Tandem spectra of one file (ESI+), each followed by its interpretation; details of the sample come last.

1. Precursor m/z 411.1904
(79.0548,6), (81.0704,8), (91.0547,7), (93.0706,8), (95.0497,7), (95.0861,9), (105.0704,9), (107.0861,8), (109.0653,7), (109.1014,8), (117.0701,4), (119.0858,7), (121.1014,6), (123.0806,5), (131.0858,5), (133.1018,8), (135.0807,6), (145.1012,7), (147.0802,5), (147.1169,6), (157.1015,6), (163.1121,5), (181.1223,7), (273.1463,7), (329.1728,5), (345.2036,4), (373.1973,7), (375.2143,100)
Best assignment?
Neutral losses: HCl to 375.2143. Likely formula C20H33ClO5 ([M+Na]+, ion C20H33ClNaO5+). (p = 0.78). tR 558 s.

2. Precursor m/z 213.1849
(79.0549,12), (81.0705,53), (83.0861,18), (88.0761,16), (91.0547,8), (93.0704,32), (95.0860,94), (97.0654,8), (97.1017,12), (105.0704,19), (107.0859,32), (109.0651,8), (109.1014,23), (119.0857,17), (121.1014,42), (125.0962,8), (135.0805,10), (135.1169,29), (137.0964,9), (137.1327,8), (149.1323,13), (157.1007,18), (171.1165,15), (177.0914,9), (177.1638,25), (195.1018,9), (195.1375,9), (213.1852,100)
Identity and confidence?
Neutral losses: 2 H2O to 177.1638. Likely formula C13H24O2 ([M+H]+, ion C13H25O2+). (p = 0.88). tR 567 s.

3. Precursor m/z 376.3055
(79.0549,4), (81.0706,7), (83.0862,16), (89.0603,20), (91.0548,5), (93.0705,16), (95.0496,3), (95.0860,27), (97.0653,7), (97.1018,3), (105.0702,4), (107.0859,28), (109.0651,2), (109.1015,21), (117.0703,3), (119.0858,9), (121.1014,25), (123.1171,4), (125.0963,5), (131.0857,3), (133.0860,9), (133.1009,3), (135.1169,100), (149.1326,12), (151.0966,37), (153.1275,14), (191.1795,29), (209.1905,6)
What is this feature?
Likely formula C20H38O5 ([M+NH4]+, ion C20H42NO5+). (p = 0.89). tR 579 s.

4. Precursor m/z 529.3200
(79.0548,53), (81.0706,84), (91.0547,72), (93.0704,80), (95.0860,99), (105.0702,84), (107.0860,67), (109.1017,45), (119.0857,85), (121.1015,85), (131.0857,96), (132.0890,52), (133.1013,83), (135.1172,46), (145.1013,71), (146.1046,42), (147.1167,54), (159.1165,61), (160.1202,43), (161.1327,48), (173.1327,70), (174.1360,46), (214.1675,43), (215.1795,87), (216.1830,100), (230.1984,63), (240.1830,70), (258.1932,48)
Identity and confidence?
Small ions: 131.0857 C10H11+, 119.0857 C9H11+, 105.0702 C8H9+, 95.0860 C7H11+, 93.0704 C7H9+. No confident formula. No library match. tR 581 s.

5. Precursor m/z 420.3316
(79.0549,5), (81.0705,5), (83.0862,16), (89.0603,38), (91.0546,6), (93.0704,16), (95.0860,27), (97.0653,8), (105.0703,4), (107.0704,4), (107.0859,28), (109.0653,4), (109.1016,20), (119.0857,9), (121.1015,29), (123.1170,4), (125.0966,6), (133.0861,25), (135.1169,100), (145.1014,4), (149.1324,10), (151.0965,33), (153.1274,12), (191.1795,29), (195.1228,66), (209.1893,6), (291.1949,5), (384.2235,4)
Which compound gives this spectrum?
Likely formula C22H42O6 ([M+NH4]+, ion C22H46NO6+). (p = 0.90). tR 582 s.

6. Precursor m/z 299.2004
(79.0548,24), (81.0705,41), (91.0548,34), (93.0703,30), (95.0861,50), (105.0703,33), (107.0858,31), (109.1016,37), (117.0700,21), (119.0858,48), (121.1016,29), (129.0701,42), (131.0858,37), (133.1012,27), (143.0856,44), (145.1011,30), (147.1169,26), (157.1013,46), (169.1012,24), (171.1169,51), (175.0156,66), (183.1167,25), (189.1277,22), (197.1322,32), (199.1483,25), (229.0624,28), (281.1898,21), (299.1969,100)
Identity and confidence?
Neutral losses: H2O to 281.1898. Small ions: 171.1169 C13H15+, 157.1013 C12H13+, 143.0856 C11H11+, 119.0858 C9H11+, 95.0861 C7H11+. No confident formula. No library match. tR 588 s.

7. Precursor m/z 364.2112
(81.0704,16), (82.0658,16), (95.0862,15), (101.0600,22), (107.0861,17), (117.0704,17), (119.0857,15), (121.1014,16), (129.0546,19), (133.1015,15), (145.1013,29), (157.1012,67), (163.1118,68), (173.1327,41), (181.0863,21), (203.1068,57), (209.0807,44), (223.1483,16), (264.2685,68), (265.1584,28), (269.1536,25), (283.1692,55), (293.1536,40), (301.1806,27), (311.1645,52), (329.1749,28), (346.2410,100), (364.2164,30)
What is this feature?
Neutral losses: H2O + NH3 to 329.1749. Likely formula C20H26O5 ([M+NH4]+, ion C20H30NO5+). (p = 0.99). tR 596 s.

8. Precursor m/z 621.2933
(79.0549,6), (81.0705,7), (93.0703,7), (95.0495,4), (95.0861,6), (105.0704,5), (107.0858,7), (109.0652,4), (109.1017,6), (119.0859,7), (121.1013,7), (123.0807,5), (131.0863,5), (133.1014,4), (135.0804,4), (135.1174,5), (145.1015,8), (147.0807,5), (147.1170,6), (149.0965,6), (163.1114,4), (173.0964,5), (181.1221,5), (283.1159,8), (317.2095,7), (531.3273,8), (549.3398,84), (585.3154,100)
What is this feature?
Small ions: 147.1170 C11H15+, 119.0859 C9H11+, 107.0858 C8H11+, 95.0861 C7H11+, 93.0703 C7H9+. No confident formula. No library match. tR 600 s.

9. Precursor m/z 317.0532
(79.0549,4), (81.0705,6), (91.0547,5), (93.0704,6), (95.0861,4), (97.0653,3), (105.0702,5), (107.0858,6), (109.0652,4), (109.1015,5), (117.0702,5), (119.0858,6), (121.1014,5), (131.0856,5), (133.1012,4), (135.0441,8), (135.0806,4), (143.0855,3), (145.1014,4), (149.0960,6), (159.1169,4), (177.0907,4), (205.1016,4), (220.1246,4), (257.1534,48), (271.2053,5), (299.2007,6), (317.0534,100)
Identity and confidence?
Small ions: 109.1015 C8H13+, 107.0858 C8H11+, 105.0702 C8H9+, 93.0704 C7H9+, 91.0547 C7H7+. No confident formula. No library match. tR 618 s.

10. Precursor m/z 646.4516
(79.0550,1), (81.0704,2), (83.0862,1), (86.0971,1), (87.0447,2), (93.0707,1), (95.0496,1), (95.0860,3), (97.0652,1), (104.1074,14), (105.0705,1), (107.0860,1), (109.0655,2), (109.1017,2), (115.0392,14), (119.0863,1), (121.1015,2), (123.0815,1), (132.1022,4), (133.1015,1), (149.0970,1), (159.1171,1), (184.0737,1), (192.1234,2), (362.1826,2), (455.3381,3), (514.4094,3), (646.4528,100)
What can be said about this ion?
Neutral losses: C5H8O4 to 514.4094. Small ions: 132.1022 C6H14NO2+, 115.0392 C5H7O3+, 109.1017 C8H13+, 104.1074 C5H14NO+, 95.0860 C7H11+. No confident formula. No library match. tR 624 s.

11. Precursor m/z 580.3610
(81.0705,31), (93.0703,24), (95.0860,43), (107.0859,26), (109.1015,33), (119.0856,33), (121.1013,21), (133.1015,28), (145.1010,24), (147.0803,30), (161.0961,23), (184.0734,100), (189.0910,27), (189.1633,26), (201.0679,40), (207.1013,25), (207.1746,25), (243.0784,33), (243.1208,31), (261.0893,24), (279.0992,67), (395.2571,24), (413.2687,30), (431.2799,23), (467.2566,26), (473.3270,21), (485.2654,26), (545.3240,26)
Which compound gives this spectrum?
Ion formula probably C28H55NO9P+. This spectrum alone may not be enough to confirm it. (p = 0.65). tR 630 s.

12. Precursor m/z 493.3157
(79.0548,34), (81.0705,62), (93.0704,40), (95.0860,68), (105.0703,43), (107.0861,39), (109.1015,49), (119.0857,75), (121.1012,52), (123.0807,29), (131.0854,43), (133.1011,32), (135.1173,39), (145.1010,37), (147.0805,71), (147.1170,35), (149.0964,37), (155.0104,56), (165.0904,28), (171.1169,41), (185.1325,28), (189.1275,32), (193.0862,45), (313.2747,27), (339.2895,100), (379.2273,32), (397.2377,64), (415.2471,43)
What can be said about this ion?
Ion formula probably C28H45O7+. (p = 0.83). tR 634 s.

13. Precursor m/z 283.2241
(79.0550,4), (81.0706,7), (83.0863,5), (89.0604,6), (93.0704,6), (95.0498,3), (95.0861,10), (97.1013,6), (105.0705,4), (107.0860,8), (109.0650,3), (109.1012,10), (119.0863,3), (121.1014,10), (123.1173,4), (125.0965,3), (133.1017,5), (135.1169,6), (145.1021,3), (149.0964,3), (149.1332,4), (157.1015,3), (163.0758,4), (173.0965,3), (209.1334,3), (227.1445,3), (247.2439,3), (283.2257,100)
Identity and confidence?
No confident formula. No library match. tR 636 s.

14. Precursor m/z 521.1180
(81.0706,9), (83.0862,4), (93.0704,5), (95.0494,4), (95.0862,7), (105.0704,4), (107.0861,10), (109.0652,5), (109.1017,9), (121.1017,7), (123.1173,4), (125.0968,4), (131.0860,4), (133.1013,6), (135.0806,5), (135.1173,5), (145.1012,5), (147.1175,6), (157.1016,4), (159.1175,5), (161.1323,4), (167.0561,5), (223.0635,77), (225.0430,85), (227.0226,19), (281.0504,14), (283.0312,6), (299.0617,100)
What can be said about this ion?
Small ions: 147.1175 C11H15+, 109.1017 C8H13+, 107.0861 C8H11+. No confident formula. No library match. tR 641 s.

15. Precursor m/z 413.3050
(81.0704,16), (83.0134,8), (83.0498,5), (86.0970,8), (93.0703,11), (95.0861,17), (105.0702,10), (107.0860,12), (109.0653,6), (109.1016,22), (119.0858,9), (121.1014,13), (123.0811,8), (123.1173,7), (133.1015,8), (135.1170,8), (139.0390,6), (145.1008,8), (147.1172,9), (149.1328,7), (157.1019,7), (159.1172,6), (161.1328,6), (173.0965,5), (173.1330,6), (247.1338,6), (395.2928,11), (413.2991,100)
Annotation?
Small ions: 109.1016 C8H13+, 107.0860 C8H11+, 95.0861 C7H11+, 93.0703 C7H9+, 81.0704 C6H9+. No confident formula. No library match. tR 643 s.

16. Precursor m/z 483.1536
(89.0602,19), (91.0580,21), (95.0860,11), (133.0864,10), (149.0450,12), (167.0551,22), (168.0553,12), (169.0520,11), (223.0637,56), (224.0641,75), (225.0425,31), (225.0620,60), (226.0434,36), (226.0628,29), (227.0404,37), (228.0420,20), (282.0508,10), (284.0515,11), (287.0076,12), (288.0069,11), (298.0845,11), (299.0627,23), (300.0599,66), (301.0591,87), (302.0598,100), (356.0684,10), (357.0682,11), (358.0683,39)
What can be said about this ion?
Small ions: 149.0450 C5H9O5+, 95.0860 C7H11+, 89.0602 C4H9O2+. No confident formula. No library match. tR 651 s.

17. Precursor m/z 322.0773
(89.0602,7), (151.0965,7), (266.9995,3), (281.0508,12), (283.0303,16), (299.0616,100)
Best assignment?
Small ions: 89.0602 C4H9O2+. No confident formula. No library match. tR 651 s.

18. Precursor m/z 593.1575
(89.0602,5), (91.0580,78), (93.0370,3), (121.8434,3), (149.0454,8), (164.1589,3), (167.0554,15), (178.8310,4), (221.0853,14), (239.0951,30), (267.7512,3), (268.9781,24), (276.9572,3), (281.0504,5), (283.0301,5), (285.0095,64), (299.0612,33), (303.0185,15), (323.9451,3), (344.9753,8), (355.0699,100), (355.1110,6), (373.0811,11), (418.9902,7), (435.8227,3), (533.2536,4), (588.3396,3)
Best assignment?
Reads as siloxane background ion. (p = 0.95). tR 686 s.

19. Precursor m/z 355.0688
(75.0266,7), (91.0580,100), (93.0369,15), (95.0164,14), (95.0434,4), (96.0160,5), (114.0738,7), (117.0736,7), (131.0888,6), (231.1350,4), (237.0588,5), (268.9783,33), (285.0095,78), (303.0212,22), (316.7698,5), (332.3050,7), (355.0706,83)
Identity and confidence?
Reads as siloxane background ion. (p = 0.95). tR 708 s.

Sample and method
Source given for the study: environmental samples
Instrument: Q Exactive
Extract: PPL solid-phase extraction
Material: seawater dissolved organic matter
Title: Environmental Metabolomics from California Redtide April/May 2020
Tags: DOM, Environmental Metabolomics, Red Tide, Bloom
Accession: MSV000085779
